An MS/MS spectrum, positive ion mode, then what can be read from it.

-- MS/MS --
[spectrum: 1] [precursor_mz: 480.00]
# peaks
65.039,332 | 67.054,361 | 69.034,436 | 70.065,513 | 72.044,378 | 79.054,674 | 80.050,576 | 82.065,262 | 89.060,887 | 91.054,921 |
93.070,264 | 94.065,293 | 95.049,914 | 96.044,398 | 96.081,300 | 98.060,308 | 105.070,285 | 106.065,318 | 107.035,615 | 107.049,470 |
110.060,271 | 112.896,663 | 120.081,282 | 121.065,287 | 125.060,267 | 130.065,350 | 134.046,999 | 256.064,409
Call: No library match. No formula scored well. Fragments with one fitting formula: 134.046 C5H4N5+, 130.065 C9H8N+, 125.060 C7H9O2+, 121.065 C8H9O+, 120.081 C8H10N+, 110.060 C6H8NO+, 107.049 C7H7O+, 107.035 C4H3N4+, 106.065 C7H8N+, 105.070 C8H9+, 98.060 C5H8NO+, 96.081 C6H10N+, 96.044 C5H6NO+, 95.049 C6H7O+, 94.065 C6H8N+, 93.070 C7H9+, 91.054 C7H7+, 89.060 C4H9O2+, 82.065 C5H8N+, 80.050 C5H6N+, 79.054 C6H7+, 72.044 C3H6NO+, 70.065 C4H8N+, 69.034 C4H5O+, 67.054 C5H7+, 65.039 C5H5+. Possible markers: 130.065 (indole methylene), 120.081 (phenylalanine immonium), 91.054 (benzyl or tropylium). tR 149 s.

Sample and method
Organism listed for the study: Water
Run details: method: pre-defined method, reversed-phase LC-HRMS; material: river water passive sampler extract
